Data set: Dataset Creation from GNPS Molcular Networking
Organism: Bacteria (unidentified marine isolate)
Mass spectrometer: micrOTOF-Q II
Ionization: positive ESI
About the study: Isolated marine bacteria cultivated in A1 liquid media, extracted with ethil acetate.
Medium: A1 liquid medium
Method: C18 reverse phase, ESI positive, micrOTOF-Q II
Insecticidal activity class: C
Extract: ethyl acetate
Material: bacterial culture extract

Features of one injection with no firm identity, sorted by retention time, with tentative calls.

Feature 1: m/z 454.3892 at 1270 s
95.082; 0.031 | 105.068; 0.073 (C8H9+) | 107.084; 0.047 (C8H11+) | 109.102; 0.034 | 119.086; 0.046 (C9H11+)
121.095; 0.032 | 365.320; 1.000 (C27H41+ (loss of H11NO4)) | 366.321; 0.236 | 367.321; 0.031 | 383.330; 0.815 (C27H43O+ (loss of H9NO3))
384.334; 0.206 | 385.340; 0.031 | 401.339; 0.132 (C27H45O2+ (loss of 2 H2O + NH3))
Assignment: [M+NH4]+ of C27H48O4; a weak lead is 5beta-cholestane-3alpha,7alpha,12alpha,26-tetrol, CC(CO)CCCC(C)C1CCC2C3C(O)CC4CC(O)CCC4(C)C3CC(O)C12C or something close to it. Class: Steroids and steroid derivatives. (p = 0.58).
Ranked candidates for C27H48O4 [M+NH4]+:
Cholestane-3,7,12,25-tetrol, CC(CCCC(C)(C)O)C1CCC2C3C(O)CC4CC(O)CCC4(C)C3CC(O)C12C (0.08)
5beta-Cholestane-3alpha,7alpha,12alpha,23-tetrol, CC(C)CC(O)CC(C)C1CCC2C3C(O)CC4CC(O)CCC4(C)C3CC(O)C12C (0.05)
5beta-cholestane-3alpha,7alpha,12alpha,24-tetrol, CC(C)C(O)CCC(C)C1CCC2C3C(O)CC4CC(O)CCC4(C)C3CC(O)C12C (0.04)
5beta-cholestane-3alpha,7alpha,12alpha,26-tetrol, CC(CO)CCCC(C)C1CCC2C3C(O)CC4CC(O)CCC4(C)C3CC(O)C12C (0.03)
other (0.80)

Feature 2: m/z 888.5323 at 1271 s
284.229; 0.035 | 291.126; 0.036 | 309.125; 0.077 (C23H17O+) | 310.124; 0.049 | 365.316; 1.000 (C27H41+)
366.322; 0.185 | 369.331; 0.035 | 383.331; 0.738 (C27H43O+) | 384.333; 0.282 | 385.332; 0.047 (C23H45O4+)
401.334; 0.141 | 452.357; 0.035 | 454.204; 0.037 | 454.390; 0.476 (C27H52NO4+) | 455.398; 0.107
456.394; 0.035 | 471.301; 0.048 (C36H39+) | 837.685; 0.035 | 855.690; 0.214 | 856.679; 0.096
873.717; 0.452 | 874.715; 0.273
Assignment: Ion formula probably C45H78NO16+. (p = 0.53)

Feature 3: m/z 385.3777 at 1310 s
297.279; 0.036 | 324.325; 1.000 (C21H42NO+ (loss of C2H7NO)) | 325.327; 0.285 | 385.373; 0.220 (C23H49N2O2+ precursor)
Assignment: Ion formula probably C23H49N2O2+. This scan alone may not settle the call. (p = 0.70).
Ranked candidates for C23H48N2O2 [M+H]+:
N-[3-(2-hydroxyethylamino)propyl]octadecanamide, CCCCCCCCCCCCCCCCCC(=O)NCCCNCCO (0.05)
N,N-dimethyl-3-(octadecanoylamino)propan-1-amine oxide, CCCCCCCCCCCCCCCCCC(=O)NCCC[N+](C)(C)[O-] (0.04)
CC(C)CCCCCCCCCCCCCCC(=O)NCCC[N+](C)(C)[O-] (0.04)
N-[2-(2-hydroxyethylamino)ethyl]nonadecanamide, CCCCCCCCCCCCCCCCCCC(=O)NCCNCCO (0.03)
other (0.84)

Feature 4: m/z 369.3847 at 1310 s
324.324; 0.564 (C21H42NO+ (loss of C2H7N)) | 325.330; 0.118 | 369.384; 1.000 (C23H49N2O+ precursor)
Assignment: Likely Stearamidopropyl dimethylamine, CCCCCCCCCCCCCCCCCC(=O)NCCCN(C)C or a close isomer (C23H48N2O, [M+H]+). Class: Fatty Acyls. (p = 0.80).
Ranked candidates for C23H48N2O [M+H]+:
Stearamidopropyl dimethylamine, CCCCCCCCCCCCCCCCCC(=O)NCCCN(C)C (0.80)
other (0.20)

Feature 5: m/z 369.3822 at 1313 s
324.325; 0.494 (C21H42NO+ (loss of C2H7N)) | 325.329; 0.105 | 369.384; 1.000 (C23H49N2O+ precursor)
Assignment: Likely Stearamidopropyl dimethylamine, CCCCCCCCCCCCCCCCCC(=O)NCCCN(C)C or a close isomer (C23H48N2O, [M+H]+). Class: Fatty Acyls. (p = 0.80).
Ranked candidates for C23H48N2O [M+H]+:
Stearamidopropyl dimethylamine, CCCCCCCCCCCCCCCCCC(=O)NCCCN(C)C (0.80)
other (0.20)

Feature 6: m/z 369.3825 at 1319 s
324.326; 0.521 (C21H42NO+ (loss of C2H7N)) | 325.327; 0.112 | 369.384; 1.000 (C23H49N2O+ precursor)
Assignment: C23H49N2O+; most likely C23H48N2O as [M+H]+. No structure assigned. (p = 0.83).
Ranked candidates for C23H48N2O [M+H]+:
Stearamidopropyl dimethylamine, CCCCCCCCCCCCCCCCCC(=O)NCCCN(C)C (0.41)
N-[3-(dimethylamino)propyl]-16-methylheptadecanamide, CC(C)CCCCCCCCCCCCCCC(=O)NCCCN(C)C (0.22)
N-[1-(dimethylamino)propan-2-yl]octadecanamide, CCCCCCCCCCCCCCCCCC(=O)NC(C)CN(C)C (0.04)
N-[3-(ethylamino)propyl]octadecanamide, CCCCCCCCCCCCCCCCCC(=O)NCCCNCC (0.03)
other (0.30)

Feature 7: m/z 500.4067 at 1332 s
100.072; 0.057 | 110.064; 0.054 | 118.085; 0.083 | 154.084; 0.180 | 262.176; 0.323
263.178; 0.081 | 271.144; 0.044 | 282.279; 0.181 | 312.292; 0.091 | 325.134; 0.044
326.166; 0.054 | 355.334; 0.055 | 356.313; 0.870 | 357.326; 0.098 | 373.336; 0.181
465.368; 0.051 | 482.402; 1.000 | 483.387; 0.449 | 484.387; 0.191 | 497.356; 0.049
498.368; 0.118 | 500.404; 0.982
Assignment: Small ions: 118.085 C5H12NO2+. Tentative formulas, best first: C32H54NO3+ (score 0.28, explains 78%).

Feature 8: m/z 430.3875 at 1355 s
115.075; 0.096 (C6H11O2+) | 311.294; 1.000 (C20H39O2+) | 312.302; 0.124 | 315.195; 0.035 | 430.390; 0.675 (C25H52NO4+ precursor)
Assignment: [M]+ of C25H52NO4; a weak lead is bis(2-hydroxyethyl)-methyl-(2-octadecanoyloxyethyl)azanium, CCCCCCCCCCCCCCCCCC(=O)OCC[N+](C)(CCO)CCO or something close to it. (p = 0.61).
Ranked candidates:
bis(2-hydroxyethyl)-methyl-(2-octadecanoyloxyethyl)azanium, CCCCCCCCCCCCCCCCCC(=O)OCC[N+](C)(CCO)CCO as [M]+ (0.61)
2-(2-prop-2-enoxyethoxy)ethyl octadecanoate, C=CCOCCOCCOC(=O)CCCCCCCCCCCCCCCCC as [M+NH4]+ (0.04)
2-[2-[2-(methylamino)ethoxy]ethoxy]ethyl octadecanoate, CCCCCCCCCCCCCCCCCC(=O)OCCOCCOCCNC as [M+H]+ (0.03)
other (0.32)

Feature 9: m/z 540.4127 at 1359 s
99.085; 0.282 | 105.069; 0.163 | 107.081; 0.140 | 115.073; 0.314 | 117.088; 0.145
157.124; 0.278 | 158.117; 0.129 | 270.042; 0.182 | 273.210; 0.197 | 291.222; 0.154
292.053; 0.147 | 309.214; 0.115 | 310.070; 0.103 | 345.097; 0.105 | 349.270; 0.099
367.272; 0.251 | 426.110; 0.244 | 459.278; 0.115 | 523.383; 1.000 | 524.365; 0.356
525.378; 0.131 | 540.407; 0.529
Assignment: Precursor loses NH3 to 523.383.

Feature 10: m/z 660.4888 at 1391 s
133.090; 0.024 | 273.234; 0.067 | 291.249; 0.043 (C16H35O4+) | 309.200; 0.031 | 328.174; 0.026 (C16H26NO6+)
353.207; 0.037 (C23H29O3+) | 361.305; 0.036 (C24H41O2+) | 369.224; 0.059 | 371.248; 0.040 | 415.241; 0.029
423.318; 0.032 | 503.306; 0.095 (C22H47O12+) | 504.303; 0.044 (C21H46NO12+) | 511.369; 0.031 | 523.339; 0.028
627.327; 0.027 | 643.463; 0.448 (C32H67O12+ (loss of NH3)) | 644.461; 0.199 (C31H66NO12+ (loss of CH4)) | 645.443; 0.034 | 646.446; 0.026
658.387; 0.033 | 660.492; 1.000 (C32H70NO12+ precursor)
Assignment: Ion formula probably C32H70NO12+. Class: Organooxygen compounds. This scan alone may not settle the call. (p = 0.75)

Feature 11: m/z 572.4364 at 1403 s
105.068; 0.102 (C8H9+) | 117.109; 0.039 | 133.085; 0.071 (C6H13O3+) | 177.108; 0.031 | 273.246; 0.092
309.186; 0.071 | 327.202; 0.037 | 371.241; 0.088 | 379.302; 0.031 | 415.253; 0.270 (C18H39O10+)
416.262; 0.054 | 423.330; 0.065 (C22H47O7+) | 467.361; 0.068 (C24H51O8+) | 511.392; 0.081 | 555.406; 1.000 (C28H59O10+ (loss of NH3))
556.414; 0.310 | 557.428; 0.050 | 572.439; 0.581 (C28H62NO10+ precursor)
Assignment: C28H62NO10+; most likely C28H58O10 as [M+NH4]+. No structure assigned. Class: Organooxygen compounds. (p = 0.82).
Ranked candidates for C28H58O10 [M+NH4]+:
CCCCCCCCCCOCCOCCOCCOCCOCCOCCOCCOCCOCCO (0.49)
CC(C)CCCCCCCOCCOCCOCCOCCOCCOCCOCCOCCOCCO (0.04)
other (0.47)

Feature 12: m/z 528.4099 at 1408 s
95.073; 0.040 | 105.067; 0.067 | 107.081; 0.051 | 133.087; 0.101 | 273.259; 0.043 (C20H33+)
283.177; 0.043 | 309.176; 0.072 | 322.068; 0.039 | 327.198; 0.051 (C14H31O8+) | 329.223; 0.041
339.293; 0.044 | 371.229; 0.336 (C16H35O9+) | 379.293; 0.047 | 405.275; 0.050 | 415.271; 0.039
427.269; 0.067 | 471.289; 0.048 | 511.381; 1.000 (C26H55O9+ (loss of NH3)) | 512.382; 0.177 | 513.401; 0.063
526.317; 0.073 | 528.403; 0.239 (C26H58NO9+ precursor)
Assignment: C26H58NO9+; most likely C26H54O9 as [M+NH4]+. No structure assigned. Class: Organooxygen compounds. This scan alone may not settle the call. (p = 0.91).
Ranked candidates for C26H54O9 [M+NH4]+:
CCCCCCCCCCOCCOCCOCCOCCOCCOCCOCCOCCO (0.43)
CC(C)CCCCCCCOCCOCCOCCOCCOCCOCCOCCOCCO (0.04)
CCCCCC(CCC)COCCOCCOCCOCCOCCOCCOCCOCCO (0.04)
other (0.49)

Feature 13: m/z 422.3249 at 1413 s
105.071; 0.117 (C8H9+) | 107.086; 0.073 (C8H11+) | 109.098; 0.069 | 119.084; 0.056 (C9H11+) | 145.106; 0.050
147.117; 0.045 (C11H15+) | 309.258; 0.740 (C23H33+) | 310.265; 0.154 | 311.263; 0.055 | 319.244; 0.048 (C24H31+)
337.252; 0.267 (C24H33O+ (loss of CH11NO3)) | 338.253; 0.085 | 355.264; 0.991 (C24H35O2+ (loss of CH9NO2)) | 356.271; 0.306 | 357.262; 0.044
369.277; 0.312 (C25H37O2+ (loss of 2 H2O + NH3)) | 370.280; 0.098 | 373.273; 1.000 (C24H37O3+ (loss of CH7NO)) | 374.275; 0.255 | 387.290; 0.135 (C25H39O3+ (loss of H2O + NH3))
405.301; 0.659 (C25H41O4+ (loss of NH3)) | 406.313; 0.132
Assignment: Likely methyl (3alpha)-3-hydroxy-12-oxocholan-24-oate, COC(=O)CCC(C)C1CCC2C3CCC4CC(O)CCC4(C)C3CC(=O)C12C or a close isomer (C25H40O4, [M+NH4]+). Class: Steroids and steroid derivatives. (p = 0.87).
Ranked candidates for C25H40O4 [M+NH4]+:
methyl (3alpha)-3-hydroxy-12-oxocholan-24-oate, COC(=O)CCC(C)C1CCC2C3CCC4CC(O)CCC4(C)C3CC(=O)C12C (0.34)
COC1CCC2(C)C(CCC3C2CC(=O)C2(C)C(C(C)CCC(=O)O)CCC32)C1 (0.09)
COC(=O)CCC(C)C1CCC2C3CCC4CCCCC4(C)C3C(O)C(=O)C12C (0.03)
other (0.54)

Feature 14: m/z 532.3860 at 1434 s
93.065; 0.035 | 105.068; 0.031 | 118.082; 0.030 | 133.083; 0.044 | 277.217; 0.328 (C18H29O2+)
278.218; 0.074 | 297.167; 0.039 | 303.233; 0.051 | 315.181; 0.112 (C16H27O6+) | 321.245; 0.162
359.218; 0.048 | 365.267; 0.030 | 383.280; 0.036 | 403.231; 0.700 (C20H35O8+) | 404.231; 0.172
405.220; 0.041 | 427.309; 0.041 | 514.341; 0.040 | 515.357; 1.000 (C28H51O8+ (loss of NH3)) | 516.362; 0.305
530.323; 0.095 | 532.385; 0.328 (C28H54NO8+ precursor)
Assignment: Tentatively CC(C)(C)CC(C)(C)c1ccc(OCCOCCOCCOCCOCCOCCOCCO)cc1 (C28H50O8, [M+NH4]+). Class: Benzene and substituted derivatives. (p = 0.61).
Ranked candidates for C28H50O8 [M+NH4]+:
CC(C)(C)CC(C)(C)c1ccc(OCCOCCOCCOCCOCCOCCOCCO)cc1 (0.61)
CCCCCC(C)(C)c1ccc(OCCOCCOCCOCCOCCOCCOCCO)cc1 (0.03)
other (0.36)

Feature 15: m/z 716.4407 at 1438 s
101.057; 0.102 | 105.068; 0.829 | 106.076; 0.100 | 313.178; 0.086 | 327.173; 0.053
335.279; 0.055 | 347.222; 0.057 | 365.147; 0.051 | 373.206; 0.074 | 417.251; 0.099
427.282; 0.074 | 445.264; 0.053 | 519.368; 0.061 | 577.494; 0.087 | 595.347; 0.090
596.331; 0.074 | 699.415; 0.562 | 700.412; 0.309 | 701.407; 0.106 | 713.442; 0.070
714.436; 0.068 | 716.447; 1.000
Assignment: Precursor loses NH3 to 699.415. Tentative formulas, best first: C37H68NO8P2+ (score 0.22, explains 92%); C46H58N3O4+ (score 0.10, explains 88%).

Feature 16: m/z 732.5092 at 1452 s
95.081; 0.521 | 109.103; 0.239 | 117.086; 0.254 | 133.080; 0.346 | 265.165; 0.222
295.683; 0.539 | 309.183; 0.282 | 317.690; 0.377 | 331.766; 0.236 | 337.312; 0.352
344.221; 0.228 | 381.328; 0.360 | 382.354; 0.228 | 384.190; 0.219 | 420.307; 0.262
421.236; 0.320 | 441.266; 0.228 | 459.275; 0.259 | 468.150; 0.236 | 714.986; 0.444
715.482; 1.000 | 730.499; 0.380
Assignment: Precursor loses NH3 to 715.482. Small ions: 109.103 C8H13+.

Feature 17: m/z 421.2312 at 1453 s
106.069; 0.007 | 321.144; 0.209 (C12H27NaO6P+) | 322.153; 0.023 | 323.147; 0.007 | 369.281; 0.008
421.231; 1.000 (C18H39NaO7P+ precursor)
Assignment: Tentatively Tri(butoxyethyl)phosphate, CCCCOCCOP(=O)(OCCOCCCC)OCCOCCCC (C18H39O7P, [M+Na]+). (p = 0.61).
Ranked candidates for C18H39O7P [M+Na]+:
Tri(butoxyethyl)phosphate, CCCCOCCOP(=O)(OCCOCCCC)OCCOCCCC (0.61)
other (0.39)

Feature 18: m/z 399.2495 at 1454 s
98.981; 0.286 | 101.093; 0.094 | 299.163; 1.000 (C12H28O6P+) | 300.159; 0.157 | 301.164; 0.039
399.246; 0.167 (C18H40O7P+ precursor)
Assignment: [M+H]+ of C18H39O7P; a weak lead is Tri(butoxyethyl)phosphate, CCCCOCCOP(=O)(OCCOCCCC)OCCOCCCC or something close to it. Class: Organic phosphoric acids and derivatives. (p = 0.65).
Ranked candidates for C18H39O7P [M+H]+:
Tri(butoxyethyl)phosphate, CCCCOCCOP(=O)(OCCOCCCC)OCCOCCCC (0.60)
tris[1-(2-methylpropoxy)ethyl] phosphate, CC(C)COC(C)OP(=O)(OC(C)OCC(C)C)OC(C)OCC(C)C (0.16)
other (0.24)

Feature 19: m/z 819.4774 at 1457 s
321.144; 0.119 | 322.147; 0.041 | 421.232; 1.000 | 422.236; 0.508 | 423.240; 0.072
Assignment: Ion formula probably C36H78NaO14P2+. (p = 0.82)

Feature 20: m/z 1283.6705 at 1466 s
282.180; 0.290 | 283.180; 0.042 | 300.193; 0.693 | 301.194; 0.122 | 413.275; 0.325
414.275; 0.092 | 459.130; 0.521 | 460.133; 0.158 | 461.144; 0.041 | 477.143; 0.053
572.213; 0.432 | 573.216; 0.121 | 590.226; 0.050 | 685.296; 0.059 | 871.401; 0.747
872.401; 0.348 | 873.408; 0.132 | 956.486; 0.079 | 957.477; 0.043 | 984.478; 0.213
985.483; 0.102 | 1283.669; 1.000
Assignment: [M+H]+ of C64H90N12O16; a weak lead is Actinomycin Pip 2, Cc1c2oc3c(C)ccc(C(=O)NC4C(O)=NC(C(C)C)C(=O)N5CCCCC5C(=O)N(C)CC(=O)N(C)C(C(C)C)C(=O)OC4C)c3nc-2c(C(=O)NC2C(O)=NC(C(C)C)C(=O)N3CCCCC3C(=O)N(C)CC(=O)N(C)C(C(C)C)C(=O)OC2C)c(N)c1=O or something close to it. Class: Peptidomimetics. (p = 0.51)

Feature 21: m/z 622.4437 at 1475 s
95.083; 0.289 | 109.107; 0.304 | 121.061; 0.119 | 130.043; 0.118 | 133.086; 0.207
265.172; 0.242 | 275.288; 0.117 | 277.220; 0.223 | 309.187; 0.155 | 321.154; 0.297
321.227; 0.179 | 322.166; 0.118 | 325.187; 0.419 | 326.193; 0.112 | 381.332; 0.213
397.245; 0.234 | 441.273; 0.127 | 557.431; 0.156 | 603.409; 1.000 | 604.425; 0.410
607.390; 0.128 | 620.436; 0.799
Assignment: Precursor loses H2O to 604.425.

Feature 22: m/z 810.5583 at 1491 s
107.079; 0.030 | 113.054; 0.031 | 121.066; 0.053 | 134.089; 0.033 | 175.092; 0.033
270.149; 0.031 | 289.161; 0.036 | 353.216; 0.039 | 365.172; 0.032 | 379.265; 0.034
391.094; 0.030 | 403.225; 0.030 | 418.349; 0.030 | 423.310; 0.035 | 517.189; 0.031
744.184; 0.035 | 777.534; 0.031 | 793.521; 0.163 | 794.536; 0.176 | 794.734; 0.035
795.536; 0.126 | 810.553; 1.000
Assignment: Precursor loses NH3 to 793.521. Small ions: 107.079 C3H11N2O2+.
